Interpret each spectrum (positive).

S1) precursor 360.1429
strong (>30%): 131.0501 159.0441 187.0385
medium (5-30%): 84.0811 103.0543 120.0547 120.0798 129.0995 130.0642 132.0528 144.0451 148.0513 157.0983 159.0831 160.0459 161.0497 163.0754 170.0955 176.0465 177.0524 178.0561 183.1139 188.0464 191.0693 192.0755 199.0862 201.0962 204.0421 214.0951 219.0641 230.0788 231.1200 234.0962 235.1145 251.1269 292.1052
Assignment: C19H22NO6+; most likely C19H21NO6 as [M+H]+. No structure assigned. Eluted at 4.3 min.
Assigned peaks: 84.0811 C5H10N+; 103.0543 C8H7+; 120.0798 C8H10N+; 130.0642 C9H8N+; 131.0501 C9H7O+; 144.0451 C9H6NO+; 159.0441 C10H7O2+; 163.0754 C10H11O2+; 170.0955 C12H12N+; 187.0385 C11H7O3+; 191.0693 C11H11O3+; 219.0641 C12H11O4+; 234.0962 C9H16NO6+; 235.1145 C17H15O+; 251.1269 C14H19O4+

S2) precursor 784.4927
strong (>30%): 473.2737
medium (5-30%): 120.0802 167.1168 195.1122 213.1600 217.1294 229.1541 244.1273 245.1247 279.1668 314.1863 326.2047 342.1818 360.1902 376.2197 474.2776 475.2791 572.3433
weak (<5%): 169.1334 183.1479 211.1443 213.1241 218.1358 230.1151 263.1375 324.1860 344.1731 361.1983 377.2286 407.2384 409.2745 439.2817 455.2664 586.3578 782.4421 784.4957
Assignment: C41H66N7O8+; most likely C41H65N7O8 as [M+H]+. No structure assigned. Eluted at 4.5 min.
Assigned peaks: 120.0802 C8H10N+; 195.1122 C10H15N2O2+; 213.1600 C11H21N2O2+; 217.1294 C8H17N4O3+; 229.1541 C11H21N2O3+; 245.1247 C9H17N4O4+; 279.1668 C10H23N4O5+; 314.1863 C18H24N3O2+; 784.4957 C41H66N7O8+ (precursor)

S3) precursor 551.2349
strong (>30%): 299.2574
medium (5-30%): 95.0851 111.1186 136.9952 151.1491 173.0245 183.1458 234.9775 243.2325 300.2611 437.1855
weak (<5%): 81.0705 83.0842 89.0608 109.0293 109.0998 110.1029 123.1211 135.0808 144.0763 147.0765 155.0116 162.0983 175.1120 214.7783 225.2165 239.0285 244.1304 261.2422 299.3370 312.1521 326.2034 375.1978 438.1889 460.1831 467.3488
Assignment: By mass alone: 151.1491 C11H19+, 111.1186 C8H15+. No confident formula. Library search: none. Eluted at 5.9 min.

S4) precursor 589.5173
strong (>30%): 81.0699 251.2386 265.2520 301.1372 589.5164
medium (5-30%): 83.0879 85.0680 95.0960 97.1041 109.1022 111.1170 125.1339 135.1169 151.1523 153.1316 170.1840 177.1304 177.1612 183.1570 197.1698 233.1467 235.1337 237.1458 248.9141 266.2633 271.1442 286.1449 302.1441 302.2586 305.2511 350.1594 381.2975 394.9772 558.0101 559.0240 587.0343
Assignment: By mass alone: 125.1339 C9H17+, 111.1170 C8H15+, 109.1022 C8H13+. No confident formula. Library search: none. Eluted at 8.8 min.

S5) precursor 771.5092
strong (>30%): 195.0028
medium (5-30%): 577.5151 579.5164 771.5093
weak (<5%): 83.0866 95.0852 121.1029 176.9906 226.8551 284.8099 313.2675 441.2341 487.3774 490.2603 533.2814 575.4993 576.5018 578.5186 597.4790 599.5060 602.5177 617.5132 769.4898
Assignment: C40H77NaO10P+; most likely C40H77O10P as [M+Na]+. No structure assigned. Eluted at 9.1 min.
Assigned peaks: 83.0866 C6H11+; 195.0028 C3H9NaO6P+; 771.5093 C40H77NaO10P+ (precursor)

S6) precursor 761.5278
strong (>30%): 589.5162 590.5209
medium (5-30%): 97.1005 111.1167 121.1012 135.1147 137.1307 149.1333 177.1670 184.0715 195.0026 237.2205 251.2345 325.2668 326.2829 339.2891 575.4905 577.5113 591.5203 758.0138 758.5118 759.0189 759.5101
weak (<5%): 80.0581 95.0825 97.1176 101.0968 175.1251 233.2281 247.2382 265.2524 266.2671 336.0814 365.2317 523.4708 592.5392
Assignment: C41H78O10P+; most likely C41H77O10P as [M+H]+. No structure assigned. Eluted at 9.4 min.
Assigned peaks: 97.1005 C7H13+; 101.0968 C6H13O+; 111.1167 C8H15+; 121.1012 C9H13+; 137.1307 C10H17+; 149.1333 C11H17+; 233.2281 C17H29+; 237.2205 C16H29O+; 251.2345 C17H31O+; 339.2891 C21H39O3+

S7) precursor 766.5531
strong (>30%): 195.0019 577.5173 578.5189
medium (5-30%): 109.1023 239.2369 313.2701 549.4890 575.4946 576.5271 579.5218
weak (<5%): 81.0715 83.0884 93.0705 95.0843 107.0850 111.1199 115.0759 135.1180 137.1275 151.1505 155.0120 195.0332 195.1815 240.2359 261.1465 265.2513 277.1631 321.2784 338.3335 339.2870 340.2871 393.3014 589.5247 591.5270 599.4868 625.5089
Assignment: Tentative composition C40H81NO10P+. Eluted at 9.4 min.
Assigned peaks: 95.0843 C7H11+; 109.1023 C8H13+; 135.1180 C10H15+; 239.2369 C16H31O+; 321.2784 C21H37O2+; 340.2871 C20H38NO3+; 393.3014 C24H41O4+; 549.4890 C35H65O4+

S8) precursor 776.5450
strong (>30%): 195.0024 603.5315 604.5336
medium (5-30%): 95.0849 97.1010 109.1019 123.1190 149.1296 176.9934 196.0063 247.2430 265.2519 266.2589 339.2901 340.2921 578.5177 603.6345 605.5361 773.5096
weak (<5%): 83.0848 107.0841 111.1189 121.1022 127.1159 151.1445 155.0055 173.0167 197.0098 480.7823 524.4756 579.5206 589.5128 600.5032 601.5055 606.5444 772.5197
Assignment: By mass alone: 109.1019 C8H13+, 97.1010 C7H13+. No confident formula. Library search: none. Eluted at 10.0 min.

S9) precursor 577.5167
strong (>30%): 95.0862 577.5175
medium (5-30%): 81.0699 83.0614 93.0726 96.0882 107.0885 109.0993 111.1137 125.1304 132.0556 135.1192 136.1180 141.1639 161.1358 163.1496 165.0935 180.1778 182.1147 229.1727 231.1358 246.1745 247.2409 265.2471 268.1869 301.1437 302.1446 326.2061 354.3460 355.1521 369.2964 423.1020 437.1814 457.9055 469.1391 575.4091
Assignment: By mass alone: 163.1496 C12H19+, 141.1639 C10H21+, 95.0862 C7H11+, 83.0614 C4H7N2+. No confident formula. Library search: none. Eluted at 10.7 min.

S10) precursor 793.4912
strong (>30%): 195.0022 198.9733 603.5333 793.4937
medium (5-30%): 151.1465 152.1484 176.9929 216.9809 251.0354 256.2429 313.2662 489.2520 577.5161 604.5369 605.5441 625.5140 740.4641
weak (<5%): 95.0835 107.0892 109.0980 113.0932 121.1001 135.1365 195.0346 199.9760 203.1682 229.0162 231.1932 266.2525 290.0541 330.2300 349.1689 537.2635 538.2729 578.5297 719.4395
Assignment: Tentative composition C42H75NaO10P+. This scan alone may not settle the call. Eluted at 11.8 min.
Assigned peaks: 195.0022 C3H9NaO6P+; 231.1932 C13H27O3+; 793.4937 C42H75NaO10P+ (precursor)

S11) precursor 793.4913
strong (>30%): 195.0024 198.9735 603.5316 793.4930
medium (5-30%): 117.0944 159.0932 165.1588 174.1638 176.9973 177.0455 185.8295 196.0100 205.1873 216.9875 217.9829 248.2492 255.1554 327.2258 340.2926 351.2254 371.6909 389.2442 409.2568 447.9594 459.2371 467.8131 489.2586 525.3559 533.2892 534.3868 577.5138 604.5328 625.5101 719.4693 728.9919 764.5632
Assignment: Tentative composition C42H75NaO10P+. Eluted at 12.5 min.
Assigned peaks: 195.0024 C3H9NaO6P+; 255.1554 C12H24NaO4+; 793.4930 C42H75NaO10P+ (precursor)

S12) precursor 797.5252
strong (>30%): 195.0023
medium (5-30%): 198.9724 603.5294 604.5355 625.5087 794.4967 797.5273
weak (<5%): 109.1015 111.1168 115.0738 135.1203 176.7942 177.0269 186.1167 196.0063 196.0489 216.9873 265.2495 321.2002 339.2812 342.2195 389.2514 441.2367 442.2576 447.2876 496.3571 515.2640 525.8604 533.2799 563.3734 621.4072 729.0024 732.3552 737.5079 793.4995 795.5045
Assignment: Tentative composition C42H79NaO10P+. Eluted at 12.6 min.
Assigned peaks: 115.0738 C6H11O2+; 195.0023 C3H9NaO6P+; 265.2495 C16H34NaO+; 797.5273 C42H79NaO10P+ (precursor)

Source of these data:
Source given for the study: environmental samples
Mass spectrometer: maXis
Preparation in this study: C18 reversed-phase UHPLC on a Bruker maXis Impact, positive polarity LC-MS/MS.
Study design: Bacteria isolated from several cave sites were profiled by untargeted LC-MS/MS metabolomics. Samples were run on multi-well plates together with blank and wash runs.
Setting: cave
Material: bacterial isolate
Data set: Cave Bacteria Metabolic Profiling
